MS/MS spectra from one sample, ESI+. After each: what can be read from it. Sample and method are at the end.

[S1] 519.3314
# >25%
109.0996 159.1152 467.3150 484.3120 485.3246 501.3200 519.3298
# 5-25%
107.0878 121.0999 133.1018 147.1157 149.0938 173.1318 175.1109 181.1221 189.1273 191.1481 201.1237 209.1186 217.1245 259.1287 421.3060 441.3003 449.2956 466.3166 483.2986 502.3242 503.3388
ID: Ion formula probably C30H47O7+. This scan alone may not settle the call. RT 3.9 min.

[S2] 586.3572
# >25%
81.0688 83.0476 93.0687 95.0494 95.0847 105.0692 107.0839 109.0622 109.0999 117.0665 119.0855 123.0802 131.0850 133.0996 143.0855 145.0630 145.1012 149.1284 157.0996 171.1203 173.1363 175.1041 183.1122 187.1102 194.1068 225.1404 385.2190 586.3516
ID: Fragments with one fitting formula: 157.0996 C12H13+, 145.1012 C11H13+, 143.0855 C11H11+, 131.0850 C10H11+, 123.0802 C8H11O+, 119.0855 C9H11+, 109.0999 C8H13+, 105.0692 C8H9+, 95.0847 C7H11+, 95.0494 C6H7O+, 93.0687 C7H9+, 81.0688 C6H9+. RT 3.7 min.

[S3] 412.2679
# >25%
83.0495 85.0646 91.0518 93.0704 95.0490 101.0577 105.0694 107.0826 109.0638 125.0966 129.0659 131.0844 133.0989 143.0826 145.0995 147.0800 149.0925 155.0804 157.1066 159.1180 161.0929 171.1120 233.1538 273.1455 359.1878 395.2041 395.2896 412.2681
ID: Ion formula probably C22H38NO6+. Much of the strong signal is not assigned to this ion. RT 3.6 min.

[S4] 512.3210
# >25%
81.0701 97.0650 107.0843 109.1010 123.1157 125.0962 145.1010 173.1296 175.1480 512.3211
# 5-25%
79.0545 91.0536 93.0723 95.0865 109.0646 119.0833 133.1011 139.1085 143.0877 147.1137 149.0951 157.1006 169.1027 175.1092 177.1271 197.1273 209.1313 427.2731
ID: Ion formula probably C27H46NO8+. This scan alone may not settle the call. RT 3.6 min.
Assigned peaks: 512.3211: C27H46NO8+ precursor; 209.1313: C16H17+; 177.1271: C12H17O+; 175.1480: C13H19+; 157.1006: C12H13+; 149.0951: C10H13O+; 145.1010: C11H13+; 125.0962: C8H13O+; 123.1157: C9H15+; 109.1010: C8H13+; 109.0646: C7H9O+; 107.0843: C8H11+; 97.0650: C6H9O+; 91.0536: C7H7+; 81.0701: C6H9+; 79.0545: C6H7+

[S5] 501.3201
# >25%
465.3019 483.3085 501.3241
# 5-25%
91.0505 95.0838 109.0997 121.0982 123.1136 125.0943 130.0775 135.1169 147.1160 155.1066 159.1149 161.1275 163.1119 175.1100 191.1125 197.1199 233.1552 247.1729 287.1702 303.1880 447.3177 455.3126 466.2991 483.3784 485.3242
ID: Precursor loses H2O to 483.3085. Fragments with one fitting formula: 163.1119 C11H15O+, 155.1066 C9H15O2+, 147.1160 C11H15+, 135.1169 C10H15+. RT 3.4 min.

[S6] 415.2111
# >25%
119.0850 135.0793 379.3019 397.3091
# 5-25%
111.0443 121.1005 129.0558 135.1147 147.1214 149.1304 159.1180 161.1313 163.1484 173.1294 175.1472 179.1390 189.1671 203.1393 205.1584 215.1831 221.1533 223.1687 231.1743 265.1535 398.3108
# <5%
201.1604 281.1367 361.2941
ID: Ion formula probably C24H31O6+. RT 3.8 min.
Structure candidates, most likely first: Dimethyldibenzylidene sorbitol, Cc1ccc(C2OC3COC(c4ccc(C)c(C)c4)OC3C(C(O)CO)O2)cc1C as [M+H]+: 0.13; Schizandrin, COc1cc2c(c(OC)c1OC)-c1c(cc(OC)c(OC)c1OC)CC(C)(O)C(C)C2 as [M+H-H2O]+: 0.06; CCc1ccc(C2OC3COC(c4ccc(CC)cc4)OC3C(C(O)CO)O2)cc1 as [M+H]+: 0.05; none of these: 0.76
Assigned peaks: 281.1367: C15H21O5+; 231.1743: C16H23O+; 223.1687: C14H23O2+; 221.1533: C14H21O2+; 205.1584: C14H21O+; 175.1472: C13H19+; 163.1484: C12H19+; 135.0793: C9H11O+; 119.0850: C9H11+; 111.0443: C6H7O2+

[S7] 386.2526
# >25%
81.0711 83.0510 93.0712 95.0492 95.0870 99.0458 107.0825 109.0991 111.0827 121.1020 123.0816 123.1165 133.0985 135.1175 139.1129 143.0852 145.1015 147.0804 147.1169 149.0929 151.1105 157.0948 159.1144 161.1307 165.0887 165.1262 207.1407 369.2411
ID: Ion formula C20H36NO6+; adduct and structure open. RT 3.9 min.

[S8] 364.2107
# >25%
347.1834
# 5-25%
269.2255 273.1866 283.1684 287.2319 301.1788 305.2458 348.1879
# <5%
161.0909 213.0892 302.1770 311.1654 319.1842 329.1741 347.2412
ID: Ion formula probably C20H30NO5+. This scan alone may not settle the call. RT 3.9 min.
Assigned peaks: 347.1834: C20H27O5+ loss of NH3; 329.1741: C20H25O4+ loss of H2O + NH3; 301.1788: C19H25O3+ loss of CH5NO2; 283.1684: C19H23O2+ loss of CH7NO3

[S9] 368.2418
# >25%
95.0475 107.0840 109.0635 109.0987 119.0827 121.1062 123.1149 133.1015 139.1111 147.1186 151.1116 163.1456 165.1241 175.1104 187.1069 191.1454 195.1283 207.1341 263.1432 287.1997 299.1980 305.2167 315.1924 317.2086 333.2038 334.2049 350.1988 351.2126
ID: Ion formula C20H34NO5+; adduct and structure open. RT 3.5 min.

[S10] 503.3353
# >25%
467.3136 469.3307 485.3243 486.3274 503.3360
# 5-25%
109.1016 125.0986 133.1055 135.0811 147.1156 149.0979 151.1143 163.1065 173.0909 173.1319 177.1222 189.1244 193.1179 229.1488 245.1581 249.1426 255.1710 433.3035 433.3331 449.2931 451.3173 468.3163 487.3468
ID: Ion formula probably C30H47O6+. RT 3.6 min.

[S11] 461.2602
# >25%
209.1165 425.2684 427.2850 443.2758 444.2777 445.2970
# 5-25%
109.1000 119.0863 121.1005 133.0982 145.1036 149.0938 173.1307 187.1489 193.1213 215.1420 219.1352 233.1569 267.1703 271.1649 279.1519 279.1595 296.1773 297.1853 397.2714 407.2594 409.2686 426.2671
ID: Fragments with one fitting formula: 109.1000 C8H13+. RT 3.5 min.

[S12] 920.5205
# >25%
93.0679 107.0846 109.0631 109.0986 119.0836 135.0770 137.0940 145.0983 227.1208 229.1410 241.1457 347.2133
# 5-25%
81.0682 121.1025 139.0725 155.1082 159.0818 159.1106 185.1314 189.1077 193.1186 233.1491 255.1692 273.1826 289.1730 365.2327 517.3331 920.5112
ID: Fragments with one fitting formula: 107.0846 C8H11+. RT 3.7 min.

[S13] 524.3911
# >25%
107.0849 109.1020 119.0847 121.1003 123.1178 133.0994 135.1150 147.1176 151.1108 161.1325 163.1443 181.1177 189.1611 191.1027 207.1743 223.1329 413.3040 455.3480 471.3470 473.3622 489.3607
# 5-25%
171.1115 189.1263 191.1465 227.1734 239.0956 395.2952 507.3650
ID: Ion formula probably C30H54NO6+. This scan alone may not settle the call. RT 3.9 min.

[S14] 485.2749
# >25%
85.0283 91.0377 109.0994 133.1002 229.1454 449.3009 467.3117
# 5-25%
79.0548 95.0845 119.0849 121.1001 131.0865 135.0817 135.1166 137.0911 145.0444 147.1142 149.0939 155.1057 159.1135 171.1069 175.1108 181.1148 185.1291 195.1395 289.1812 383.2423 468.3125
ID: Fragments with one fitting formula: 135.1166 C10H15+, 119.0849 C9H11+, 95.0845 C7H11+, 91.0377 C3H7O3+, 85.0283 C4H5O2+, 79.0548 C6H7+. RT 3.4 min.

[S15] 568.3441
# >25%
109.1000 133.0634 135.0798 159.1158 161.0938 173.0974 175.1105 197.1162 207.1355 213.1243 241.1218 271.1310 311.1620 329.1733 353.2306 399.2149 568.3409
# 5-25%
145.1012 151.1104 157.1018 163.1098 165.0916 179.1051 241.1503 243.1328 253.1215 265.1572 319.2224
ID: Ion formula probably C30H50NO9+. This ion alone may not settle the call. RT 3.7 min.
Assigned peaks: 568.3409: C30H50NO9+ precursor; 353.2306: C20H33O5+; 311.1620: C20H23O3+; 271.1310: C17H19O3+; 265.1572: C19H21O+; 253.1215: C17H17O2+; 241.1218: C16H17O2+; 197.1162: C11H17O3+; 179.1051: C11H15O2+; 175.1105: C12H15O+; 159.1158: C12H15+; 151.1104: C10H15O+; 145.1012: C11H13+; 135.0798: C9H11O+; 133.0634: C9H9O+; 109.1000: C8H13+

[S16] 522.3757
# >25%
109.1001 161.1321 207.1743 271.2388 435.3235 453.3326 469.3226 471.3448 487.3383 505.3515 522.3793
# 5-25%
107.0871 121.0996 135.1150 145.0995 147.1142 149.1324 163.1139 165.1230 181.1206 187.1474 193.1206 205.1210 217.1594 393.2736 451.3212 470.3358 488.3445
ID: Ion C30H52NO6+, likely [M+NH4]+ of C30H48O6; structure open. RT 3.8 min.

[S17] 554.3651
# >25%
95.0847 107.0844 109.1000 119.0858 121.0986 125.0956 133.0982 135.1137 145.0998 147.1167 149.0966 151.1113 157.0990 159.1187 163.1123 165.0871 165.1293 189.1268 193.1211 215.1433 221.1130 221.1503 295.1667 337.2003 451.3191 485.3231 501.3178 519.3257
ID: Ion formula probably C30H52NO8+. This ion alone may not settle the call. RT 3.7 min.

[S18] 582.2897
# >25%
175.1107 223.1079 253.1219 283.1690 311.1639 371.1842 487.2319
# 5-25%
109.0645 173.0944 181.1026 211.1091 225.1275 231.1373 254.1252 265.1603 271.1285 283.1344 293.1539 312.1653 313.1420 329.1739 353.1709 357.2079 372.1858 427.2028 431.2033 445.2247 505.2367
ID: Ion C29H44NO11+, likely [M+NH4]+ of C29H40O11; structure open. RT 3.9 min.
Structure candidates for C29H40O11 [M+NH4]+, most likely first: CCC(=O)OC1CC(OC(C)=O)C2(C)C(OC(C)=O)CCC(C)=CC3OC(=O)C4(C)OC34C(OC(C)=O)C2C1C: 0.08; Frajunolide j, C=C1C(OC(=O)CC)CC(OC(C)=O)C2(C)C(OC(C)=O)CCC(C)=CC3OC(=O)C(C)C3(O)C(OC(C)=O)C12: 0.08; none of these: 0.84
Assigned peaks: 487.2319: C27H35O8+ loss of C2H9NO3; 431.2033: C24H31O7+; 371.1842: C22H27O5+; 329.1739: C20H25O4+; 313.1420: C19H21O4+; 311.1639: C20H23O3+; 293.1539: C20H21O2+; 283.1690: C19H23O2+; 283.1344: C21H17N+•; 253.1219: C17H17O2+; 231.1373: C15H19O2+; 225.1275: C16H17O+; 175.1107: C12H15O+; 173.0944: C12H13O+; 109.0645: C7H9O+

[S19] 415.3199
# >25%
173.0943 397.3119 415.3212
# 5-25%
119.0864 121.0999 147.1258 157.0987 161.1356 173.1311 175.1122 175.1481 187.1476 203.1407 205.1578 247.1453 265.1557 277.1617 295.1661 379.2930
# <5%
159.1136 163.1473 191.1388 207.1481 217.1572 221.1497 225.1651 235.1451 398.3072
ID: Ion formula C27H43O3+; adduct and structure open. RT 3.5 min.

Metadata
Source: Euphorbia myrsinites
Mass spectrometer: Maxis II q-TOF
Preparation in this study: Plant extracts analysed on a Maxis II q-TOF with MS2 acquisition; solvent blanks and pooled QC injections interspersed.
Study: Various plant parts
Keywords: Euphorbia, LC-MS
